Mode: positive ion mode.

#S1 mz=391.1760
strong (>30%): 137.0592 [C8H9O2+] 153.0546 [C8H9O3+] 179.0700 [C10H11O3+]
medium (5-30%): 138.0648 147.0443 [C9H7O2+] 151.0385 [C8H7O3+] 175.0779
weak (<5%): 119.0479 120.0797 145.0670 151.0726 154.0592 160.0523 231.1128
Call: Tentatively COc1cc(CCC(=O)CC(O)CCc2cc(O)c(O)c(OC)c2)ccc1O (C21H26O7, [M+H]+). Likely class: Diarylheptanoids. RT 260 s.
Candidates for C21H26O7 [M+H]+, with the chance of each: COc1cc(CCC(=O)CC(O)CCc2cc(O)c(O)c(OC)c2)ccc1O: 0.61 | COc1cc(CCC(=O)CC(O)CCc2ccc(O)c(OCO)c2)ccc1O: 0.04 | none of these: 0.35

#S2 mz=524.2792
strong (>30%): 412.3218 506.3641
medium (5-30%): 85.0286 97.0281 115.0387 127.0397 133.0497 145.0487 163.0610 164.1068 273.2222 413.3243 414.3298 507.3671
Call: Small ions: 164.1068 C10H14NO+, 133.0497 C5H9O4+, 115.0387 C5H7O3+, 97.0281 C5H5O2+, 85.0286 C4H5O2+. Formula: undetermined. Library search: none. RT 263 s.

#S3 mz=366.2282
strong (>30%): 126.1275 [C8H16N+] 172.1338 [C9H18NO2+]
medium (5-30%): 127.1298 137.0606 [C8H9O2+] 166.1610
weak (<5%): 112.1107 138.0643 154.1242 173.1366 207.1407
Call: Tentative composition C20H32NO5+. RT 268 s.
Candidates for C20H31NO5 [M+H]+, with the chance of each: COc1ccc(C2CC(NC(C)=O)CC(CC(C)C)O2)c(OC)c1OC: 0.11 | COc1cc(CNC(=O)CCCCCCCCCCC(=O)O)ccc1O: 0.06 | none of these: 0.83

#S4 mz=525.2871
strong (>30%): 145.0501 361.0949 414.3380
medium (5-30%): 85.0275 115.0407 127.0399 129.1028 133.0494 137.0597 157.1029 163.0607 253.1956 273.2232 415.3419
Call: Small ions: 129.1028 C6H13N2O+. Formula: undetermined. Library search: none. RT 268 s.

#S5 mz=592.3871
strong (>30%): 592.3853 [C33H54NO8+ (precursor)]
medium (5-30%): 255.2118 [C19H27+] 285.0757 [C16H13O5+] 429.3246 [C27H43NO3+•] 430.3337 431.3362
weak (<5%): 137.0603 [C8H9O2+] 140.1078 [C8H14NO+] 286.0791 435.2768 574.3685 575.3793 [C33H53NO7+•] 576.3990 578.4127
Call: Ion C33H54NO8+, likely [M+H]+ of C33H53NO8; structure open. Likely class: Steroids and steroid derivatives. This scan alone may not settle the call. RT 270 s.
Candidates for C33H53NO8 [M+H]+, with the chance of each: CC1CNC2(OC3CC4C5CCC6CC(OC7OC(CO)C(O)C(O)C7O)CCC6(C)C5CCC4(C)C3C2C)C(=O)C1 (in silico): 0.09 | CC1CN=C(C(C)C2CCC3C4CC(O)C5CC(OC6OC(CO)C(O)C(O)C6O)CCC5(C)C4CCC23C)CC1=O (in silico): 0.03 | none of these: 0.88

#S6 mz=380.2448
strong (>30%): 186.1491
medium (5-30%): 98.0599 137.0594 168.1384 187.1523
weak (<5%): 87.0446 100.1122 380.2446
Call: Ranked ion formulas (unconfirmed): C21H34NO5+ (78% of fragment height). Assuming C21H34NO5+: fragment formulas: 186.1491 C10H20NO2+, 168.1384 C10H18NO+, 137.0594 C8H9O2+, 98.0599 C5H8NO+. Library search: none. RT 271 s.

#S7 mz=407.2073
strong (>30%): 123.0443 [C7H7O2+] 137.0594 [C8H9O2+] 149.0593 [C9H9O2+] 167.0705 [C9H11O3+] 193.0867 [C11H13O3+] 203.1068 [C13H15O2+]
medium (5-30%): 131.0481 [C9H7O+] 133.0628 150.0645 161.0600 [C10H9O2+] 163.0742 207.1005 217.1229 [C14H17O2+] 313.1422
Call: Tentatively COc1cc(CCC(O)CC(O)CCc2cc(OC)c(O)c(OC)c2)ccc1O (C22H30O7, [M+H]+). Likely class: Diarylheptanoids. RT 275 s.
Candidates for C22H30O7 [M+H]+, with the chance of each: COc1cc(CCC(O)CC(O)CCc2cc(OC)c(O)c(OC)c2)ccc1O: 0.62 | none of these: 0.38

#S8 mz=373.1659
strong (>30%): 137.0594 [C8H9O2+]
medium (5-30%): 123.0455 131.0495 [C9H7O+] 145.0661 149.0599 [C9H9O2+] 151.0747 [C9H11O2+] 163.0761 [C10H11O2+] 175.0762 [C11H11O2+] 177.0557 177.0934 191.1096
weak (<5%): 122.0344 217.1295 218.0772
Call: Tentative composition C21H25O6+. May be an in-source fragment. RT 276 s.

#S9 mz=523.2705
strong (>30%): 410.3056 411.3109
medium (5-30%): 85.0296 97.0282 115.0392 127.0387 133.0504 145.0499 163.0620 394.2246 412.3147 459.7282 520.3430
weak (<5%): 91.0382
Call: Small ions: 127.0387 C6H7O3+, 115.0392 C5H7O3+, 97.0282 C5H5O2+. Formula: undetermined. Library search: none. RT 278 s.

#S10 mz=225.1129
strong (>30%): 107.0846 [C8H11+] 119.0861 [C9H11+] 133.1004 [C10H13+ (C2H4O4 lost)] 144.0813
medium (5-30%): 91.0540 [C7H7+] 105.0701 [C8H9+] 117.0670 143.0839 156.0815 161.0950 163.1116 [C11H15O+ (CH2O3 lost)] 167.0716 168.0792 182.0978
Call: Ion formula C12H17O4+; adduct and structure open. This scan alone may not settle the call. RT 279 s.

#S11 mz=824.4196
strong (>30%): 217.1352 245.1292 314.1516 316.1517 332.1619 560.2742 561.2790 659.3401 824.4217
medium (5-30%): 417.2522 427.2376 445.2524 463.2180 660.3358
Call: Formula: undetermined. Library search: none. RT 281 s.

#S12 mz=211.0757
strong (>30%): 115.0541 [C9H7+ (C5H4O2 lost)] 128.0616 [C10H8+•] 129.0690 [C10H9+ (C4H2O2 lost)] 152.0619 [C12H8+•] 153.0702 [C12H9+ (C2H2O2 lost)] 154.0770 [C12H10+•] 155.0600 155.0855 [C12H11+ (C2O2 lost)] 165.0699 [C13H9+ (CH2O2 lost)] 183.0804 [C13H11O+ (CO lost)]
medium (5-30%): 81.0338 [C5H5O+] 131.0494 [C9H7O+ (C5H4O lost)] 141.0692 [C11H9+ (C3H2O2 lost)] 168.0571 [C12H8O+•]
Call: Tentative composition C14H11O2+. RT 282 s.

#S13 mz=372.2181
strong (>30%): 137.0595 [C8H9O2+]
medium (5-30%): 96.0446 [C5H6NO+] 138.0630 372.2166 [C22H30NO4+ (precursor)]
weak (<5%): 122.0357
Call: Tentative composition C22H30NO4+. RT 283 s.

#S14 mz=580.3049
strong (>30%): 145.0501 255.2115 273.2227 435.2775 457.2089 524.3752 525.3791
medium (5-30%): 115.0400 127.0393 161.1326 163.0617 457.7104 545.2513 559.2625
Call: Small ions: 161.1326 C12H17+, 127.0393 C6H7O3+. Formula: undetermined. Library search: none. RT 286 s.

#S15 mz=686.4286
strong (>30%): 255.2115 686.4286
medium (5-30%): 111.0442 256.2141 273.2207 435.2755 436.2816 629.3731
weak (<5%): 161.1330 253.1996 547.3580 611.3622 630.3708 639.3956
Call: Small ions: 161.1330 C12H17+, 111.0442 C6H7O2+. Formula: undetermined. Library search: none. RT 286 s.

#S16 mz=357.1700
strong (>30%): 137.0593 [C8H9O2+] 145.0645 [C10H9O+] 177.0910 [C11H13O2+]
medium (5-30%): 131.0488 [C9H7O+] 138.0634 162.0666 163.0736
weak (<5%): 103.0565 105.0703 117.0676 122.0353 146.0669 151.0736 276.2340
Call: Likely Hexahydrocurcumin, COc1cc(CCC(=O)CC(O)CCc2ccc(O)c(OC)c2)ccc1O (C21H26O6, [M+H-H2O]+). RT 287 s.
Candidates, with the chance of each: Hexahydrocurcumin, COc1cc(CCC(=O)CC(O)CCc2ccc(O)c(OC)c2)ccc1O as [M+H-H2O]+: 0.72 | Gingerenone A, COc1cc(CCC=CC(=O)CCc2ccc(O)c(OC)c2)ccc1O as [M+H]+: 0.04 | none of these: 0.24

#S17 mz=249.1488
strong (>30%): 117.0705 [C9H9+] 145.0645 [C10H9O+] 177.0908 [C11H13O2+ (C4H8O lost)]
medium (5-30%): 115.0540 [C9H7+] 118.0746 137.0590 [C8H9O2+] 143.0492 146.0671 161.0591 [C10H9O2+ (C5H12O lost)] 162.0680 [C10H10O2+•] 175.0765 178.0959
weak (<5%): 144.0550 163.0717
Call: Likely Gingerol, CCCC(O)CC(=O)CCc1ccc(O)c(OC)c1 (C15H22O4, [M+H-H2O]+). RT 288 s.
Candidates for C15H22O4 [M+H-H2O]+, with the chance of each: Gingerol, CCCC(O)CC(=O)CCc1ccc(O)c(OC)c1: 0.73 | none of these: 0.27

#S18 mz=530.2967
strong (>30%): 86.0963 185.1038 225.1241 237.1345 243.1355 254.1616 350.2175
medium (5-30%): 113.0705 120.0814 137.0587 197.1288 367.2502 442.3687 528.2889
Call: Small ions: 113.0705 C5H9N2O+, 86.0963 C5H12N+. Commonly read as 86.0963 (leucine or isoleucine immonium), though other structures fit. Formula: undetermined. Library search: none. RT 292 s.

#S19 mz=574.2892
strong (>30%): 136.0604 [C4H10NO4+] 137.0606 [C8H9O2+] 178.0712 [C6H12NO5+] 296.1011 [C13H16N2O6+•] 412.2361 [C24H32N2O4+•] 413.2386 572.2697
medium (5-30%): 152.0586 [C7H8N2O2+•] 262.0927 317.1219 454.2465 455.2513 556.2802 574.2880 [C28H40N5O8+ (precursor)]
Call: Tentative composition C28H40N5O8+. RT 294 s.

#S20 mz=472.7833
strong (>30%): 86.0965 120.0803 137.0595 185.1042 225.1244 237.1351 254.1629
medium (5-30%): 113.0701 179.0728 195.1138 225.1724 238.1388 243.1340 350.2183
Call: Small ions: 120.0803 C8H10N+, 86.0965 C5H12N+. Commonly read as 120.0803 (phenylalanine immonium), 86.0965 (leucine or isoleucine immonium), though other structures fit. Formula: undetermined. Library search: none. RT 295 s.

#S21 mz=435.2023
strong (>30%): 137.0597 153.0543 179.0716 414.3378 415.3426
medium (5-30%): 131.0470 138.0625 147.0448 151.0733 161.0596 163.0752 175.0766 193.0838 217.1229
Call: Ion formula C23H31O8+; adduct and structure open. This ion alone may not settle the call. RT 298 s.

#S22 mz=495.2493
strong (>30%): 137.0591 [C8H9O2+] 201.0662 [C11H9N2O2+] 219.0766 [C11H11N2O3+] 495.2483 [C28H35N2O6+ (precursor)]
medium (5-30%): 138.0630 146.0597 [C9H8NO+] 173.0714 [C10H9N2O+] 202.0668 220.0787 449.2421 [C27H33N2O4+ (CH2O2 lost)] 477.2379 [C28H33N2O5+ (H2O lost)] 478.2375 493.2386
weak (<5%): 450.2408
Call: Tentative composition C28H35N2O6+. RT 298 s.

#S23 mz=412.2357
strong (>30%): 136.0618 [C5H6N5+] 137.0603 [C8H9O2+]
medium (5-30%): 412.2355 [C22H30N5O3+ (precursor)]
weak (<5%): 138.0633
Call: Tentatively CCCCCC(CC(=O)CCc1ccc(O)c(OC)c1)n1cnc2c(N)ncnc21 (C22H29N5O3, [M+H]+). RT 300 s.
Candidates for C22H29N5O3 [M+H]+, with the chance of each: CCCCCC(CC(=O)CCc1ccc(O)c(OC)c1)n1cnc2c(N)ncnc21: 0.65 | none of these: 0.35

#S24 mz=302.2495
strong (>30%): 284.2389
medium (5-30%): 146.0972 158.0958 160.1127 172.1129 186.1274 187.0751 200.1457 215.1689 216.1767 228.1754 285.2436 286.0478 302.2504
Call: Losses from the precursor: H2O to 284.2389. Small ions: 160.1127 C11H14N+. Formula: undetermined. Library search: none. RT 302 s.

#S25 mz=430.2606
strong (>30%): 123.0442 [C7H7O2+] 128.1431 [C8H18N+] 149.0595 [C9H9O2+] 203.1076 [C13H15O2+] 430.2581
medium (5-30%): 124.0480 131.0495 [C9H7O+] 137.0592 [C8H9O2+] 145.0655 [C10H9O+] 161.0583 163.0763 [C10H11O2+] 179.0700 [C10H11O3+] 185.0972 276.1224 [C15H18NO4+]
Call: Tentative composition C25H36NO5+. RT 306 s.

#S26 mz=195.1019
strong (>30%): 139.0390 [C7H7O3+ (C4H8 lost)] 154.0628 [C8H10O3+•]
medium (5-30%): 93.0333 [C6H5O+] 103.0537 [C8H7+ (C3H8O3 lost)] 107.0484 [C7H7O+ (C4H8O2 lost)] 109.0284 [C6H5O2+ (C5H10O lost)] 111.0441 [C6H7O2+ (C5H8O lost)] 140.0423 155.0656
weak (<5%): 91.0548 [C7H7+] 96.0209 105.0449 115.0543 [C9H7+ (C2H8O3 lost)] 135.0805 [C9H11O+ (C2H4O2 lost)]
Call: Ion formula C11H15O3+; adduct and structure open. Likely class: Phenols. RT 307 s.

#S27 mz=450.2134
strong (>30%): 137.0594 [C8H9O2+] 163.0759 [C10H11O2+] 167.0698 [C9H11O3+] 193.0864 [C11H13O3+]
medium (5-30%): 123.0422 138.0611 161.0616 168.0721 207.1006 217.1209 298.1818 299.1858 [C16H27O5+] 312.1960 [C20H26NO2+] 313.2041 [C20H27NO2+•]
Call: Tentative composition C23H32NO8+. RT 309 s.

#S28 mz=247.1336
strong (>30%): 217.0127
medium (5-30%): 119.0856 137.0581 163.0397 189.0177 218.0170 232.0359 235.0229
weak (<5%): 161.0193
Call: Tentative composition C15H19O3+. This ion alone may not settle the call. Much of the strong signal is not assigned to this ion. RT 313 s.

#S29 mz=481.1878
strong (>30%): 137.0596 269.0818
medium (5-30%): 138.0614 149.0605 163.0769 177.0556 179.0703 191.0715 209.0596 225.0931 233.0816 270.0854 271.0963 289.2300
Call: Formula: undetermined. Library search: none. RT 314 s.

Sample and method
Source given for the study: food metagenome
Acquired on: maXis
This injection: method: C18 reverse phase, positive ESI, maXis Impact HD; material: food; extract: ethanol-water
Study: GFOP - Food - Plate1-26;28
